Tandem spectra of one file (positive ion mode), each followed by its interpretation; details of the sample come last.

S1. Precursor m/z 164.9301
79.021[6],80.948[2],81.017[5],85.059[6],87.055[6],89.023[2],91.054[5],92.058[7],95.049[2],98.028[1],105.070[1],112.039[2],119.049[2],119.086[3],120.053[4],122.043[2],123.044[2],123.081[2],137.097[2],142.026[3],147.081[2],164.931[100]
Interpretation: No confident formula. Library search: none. Retention 0.8 min.

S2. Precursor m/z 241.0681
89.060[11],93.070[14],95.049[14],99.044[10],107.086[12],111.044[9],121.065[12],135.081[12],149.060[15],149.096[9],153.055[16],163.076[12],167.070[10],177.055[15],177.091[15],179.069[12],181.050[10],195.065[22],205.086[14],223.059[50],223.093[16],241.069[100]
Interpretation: Ion formula probably C9H14NaO6+. Retention 2.1 min.
Peaks: 241.069 C9H14NaO6+ (precursor) | 223.059 C9H12NaO5+ (H2O lost) | 181.050 C9H9O4+ (H5NaO2 lost) | 179.069 C8H12NaO3+ (CH2O3 lost) | 167.070 C9H11O3+ (H3NaO3 lost) | 153.055 C8H9O3+ (CH5NaO3 lost) | 149.060 C9H9O2+ (H5NaO4 lost) | 121.065 C8H9O+ | 111.044 C6H7O2+ | 99.044 C5H7O2+ | 95.049 C6H7O+ | 93.070 C7H9+ | 89.060 C4H9O2+

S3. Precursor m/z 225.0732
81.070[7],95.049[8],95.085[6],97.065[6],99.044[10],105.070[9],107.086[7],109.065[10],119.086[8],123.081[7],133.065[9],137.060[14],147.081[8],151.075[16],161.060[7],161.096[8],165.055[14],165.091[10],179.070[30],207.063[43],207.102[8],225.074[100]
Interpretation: Ion formula probably C9H14NaO5+. The call may need more than this one scan. Retention 2.1 min.
Peaks: 225.074 C9H14NaO5+ (precursor) | 207.063 C9H12NaO4+ (H2O lost) | 165.055 C9H9O3+ (H5NaO2 lost) | 151.075 C9H11O2+ (H3NaO3 lost) | 137.060 C8H9O2+ (CH5NaO3 lost) | 133.065 C9H9O+ (H5NaO4 lost) | 109.065 C7H9O+ | 107.086 C8H11+ | 105.070 C8H9+ | 99.044 C5H7O2+ | 97.065 C6H9O+ | 95.085 C7H11+ | 95.049 C6H7O+ | 81.070 C6H9+

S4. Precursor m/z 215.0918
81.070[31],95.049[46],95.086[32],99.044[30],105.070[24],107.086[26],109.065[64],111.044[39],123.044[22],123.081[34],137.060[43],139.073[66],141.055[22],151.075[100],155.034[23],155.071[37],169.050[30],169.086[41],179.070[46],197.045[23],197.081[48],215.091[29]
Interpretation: Ion C10H15O5+, likely [M+H]+ of C10H14O5; structure open. Retention 1.7 min.
Peaks: 215.091 C10H15O5+ (precursor) | 197.081 C10H13O4+ (H2O lost) | 179.070 C10H11O3+ (2 H2O lost) | 169.086 C9H13O3+ (CH2O2 lost) | 169.050 C8H9O4+ (C2H6O lost) | 155.071 C8H11O3+ (C2H4O2 lost) | 155.034 C7H7O4+ (C3H8O lost) | 151.075 C9H11O2+ (CH2O2 + H2O lost) | 141.055 C7H9O3+ (C3H6O2 lost) | 137.060 C8H9O2+ (C2H6O3 lost) | 123.044 C7H7O2+ (C3H8O3 lost) | 111.044 C6H7O2+ | 109.065 C7H9O+ | 107.086 C8H11+ | 105.070 C8H9+ | 99.044 C5H7O2+ | 95.086 C7H11+ | 95.049 C6H7O+ | 81.070 C6H9+

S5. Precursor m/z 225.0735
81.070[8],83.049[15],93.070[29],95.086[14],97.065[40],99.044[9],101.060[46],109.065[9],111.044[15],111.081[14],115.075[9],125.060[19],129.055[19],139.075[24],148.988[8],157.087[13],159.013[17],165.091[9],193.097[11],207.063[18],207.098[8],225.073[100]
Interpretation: Ion formula probably C9H14NaO5+. The call may need more than this one scan. Retention 0.8 min.
Peaks: 225.073 C9H14NaO5+ (precursor) | 207.063 C9H12NaO4+ (H2O lost) | 157.087 C8H13O3+ (CHNaO2 lost) | 139.075 C8H11O2+ (CH3NaO3 lost) | 129.055 C6H9O3+ (C3H5NaO2 lost) | 125.060 C7H9O2+ | 115.075 C6H11O2+ | 111.081 C7H11O+ | 111.044 C6H7O2+ | 109.065 C7H9O+ | 101.060 C5H9O2+ | 99.044 C5H7O2+ | 97.065 C6H9O+ | 95.086 C7H11+ | 93.070 C7H9+ | 83.049 C5H7O+ | 81.070 C6H9+

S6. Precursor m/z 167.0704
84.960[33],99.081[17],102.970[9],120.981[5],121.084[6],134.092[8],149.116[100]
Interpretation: Ion C9H11O3+, likely [M+H]+ of C9H10O3; structure open. Some main peaks are unassigned, so the spectrum may be mixed. Retention 1.3 min.

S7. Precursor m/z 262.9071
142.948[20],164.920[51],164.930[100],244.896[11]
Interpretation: Reads as inorganic or metal-containing ion. Retention 0.8 min.

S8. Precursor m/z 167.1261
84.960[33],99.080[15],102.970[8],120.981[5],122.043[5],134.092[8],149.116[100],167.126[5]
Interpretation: The ion is C10H16NO+. What was isolated is the M+1 isotope of that ion. Retention 0.8 min.

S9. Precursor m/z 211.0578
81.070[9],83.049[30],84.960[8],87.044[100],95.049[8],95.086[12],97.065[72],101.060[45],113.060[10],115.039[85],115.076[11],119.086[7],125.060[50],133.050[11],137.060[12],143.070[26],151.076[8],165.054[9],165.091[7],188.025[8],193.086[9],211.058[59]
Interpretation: By mass alone: 143.070 C7H11O3+, 133.050 C5H9O4+, 125.060 C7H9O2+, 115.076 C6H11O2+, 115.039 C5H7O3+, 113.060 C6H9O2+, 101.060 C5H9O2+, 97.065 C6H9O+, 95.049 C6H7O+, 87.044 C4H7O2+, 83.049 C5H7O+, 81.070 C6H9+. Formula candidates: C8H12NaO5+, score 0.42. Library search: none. Retention 0.8 min.

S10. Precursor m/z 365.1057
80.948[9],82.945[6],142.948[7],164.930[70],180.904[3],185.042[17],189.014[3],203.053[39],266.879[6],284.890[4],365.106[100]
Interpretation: Ion formula probably C12H22NaO11+. Retention 0.7 min.

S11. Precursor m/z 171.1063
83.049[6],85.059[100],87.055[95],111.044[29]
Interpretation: No confident formula. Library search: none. Retention 0.8 min.

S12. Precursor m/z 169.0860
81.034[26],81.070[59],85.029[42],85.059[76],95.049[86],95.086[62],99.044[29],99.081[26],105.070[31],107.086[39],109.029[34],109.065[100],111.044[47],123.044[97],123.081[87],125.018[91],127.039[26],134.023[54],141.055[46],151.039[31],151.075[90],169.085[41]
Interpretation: Ion C9H13O3+, likely [M+H]+ of C9H12O3; structure open. Retention 1.3 min.
Peaks: 169.085 C9H13O3+ (precursor) | 151.075 C9H11O2+ (H2O lost) | 141.055 C7H9O3+ (C2H4 lost) | 127.039 C6H7O3+ (C3H6 lost) | 123.044 C7H7O2+ (C2H6O lost) | 111.044 C6H7O2+ (C3H6O lost) | 109.065 C7H9O+ (C2H4O2 lost) | 109.029 C6H5O2+ (C3H8O lost) | 107.086 C8H11+ (CH2O3 lost) | 105.070 C8H9+ (CH2O2 + H2O lost) | 99.081 C6H11O+ (C3H2O2 lost) | 99.044 C5H7O2+ (C4H6O lost) | 95.086 C7H11+ (C2H2O3 lost) | 95.049 C6H7O+ (C3H6O2 lost) | 85.029 C4H5O2+ (C5H8O lost) | 81.070 C6H9+ (C3H4O3 lost) | 81.034 C5H5O+ (C4H8O2 lost)

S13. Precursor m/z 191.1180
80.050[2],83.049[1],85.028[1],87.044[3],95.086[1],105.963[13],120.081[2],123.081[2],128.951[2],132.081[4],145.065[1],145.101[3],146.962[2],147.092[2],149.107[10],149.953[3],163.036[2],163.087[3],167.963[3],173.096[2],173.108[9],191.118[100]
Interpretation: The ion is C11H15N2O+. Retention 1.0 min.
Peaks: 191.118 C11H15N2O+ (precursor) | 173.108 C11H13N2+ (H2O lost) | 163.087 C9H11N2O+ (C2H4 lost) | 149.107 C9H13N2+ (C2H2O lost) | 147.092 C9H11N2+ (C2H4O lost) | 145.065 C10H9O+ (CH6N2 lost) | 132.081 C9H10N+ (C2H5NO lost) | 120.081 C8H10N+ (C3H5NO lost) | 95.086 C7H11+ (C4H4N2O lost) | 83.049 C5H7O+ | 80.050 C5H6N+

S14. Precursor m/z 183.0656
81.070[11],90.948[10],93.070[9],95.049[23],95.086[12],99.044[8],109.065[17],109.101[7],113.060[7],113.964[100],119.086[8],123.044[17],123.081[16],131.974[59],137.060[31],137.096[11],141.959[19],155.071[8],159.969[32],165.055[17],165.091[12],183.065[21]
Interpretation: The ion is C9H11O4+. Some main peaks are unassigned, so the spectrum may be mixed. Retention 1.3 min.

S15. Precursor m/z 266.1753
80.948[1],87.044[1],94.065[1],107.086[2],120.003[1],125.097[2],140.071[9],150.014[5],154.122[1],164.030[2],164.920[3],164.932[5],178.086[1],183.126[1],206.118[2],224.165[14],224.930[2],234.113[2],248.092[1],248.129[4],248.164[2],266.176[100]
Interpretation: Ion C15H24NO3+, likely [M+H]+ of C15H23NO3; structure open. Retention 0.7 min.
Peaks: 266.176 C15H24NO3+ (precursor) | 248.164 C15H22NO2+ (H2O lost) | 224.165 C13H22NO2+ (C2H2O lost) | 206.118 C12H16NO2+ (C3H8O lost) | 178.086 C10H12NO2+ (C5H12O lost) | 154.122 C9H16NO+ | 140.071 C7H10NO2+ | 125.097 C8H13O+ | 107.086 C8H11+ | 94.065 C6H8N+ | 87.044 C4H7O2+

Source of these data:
Source given for the study: environmental samples
MS platform: Q Exactive
Sample metadata: material: aerosol filter extract
Dataset: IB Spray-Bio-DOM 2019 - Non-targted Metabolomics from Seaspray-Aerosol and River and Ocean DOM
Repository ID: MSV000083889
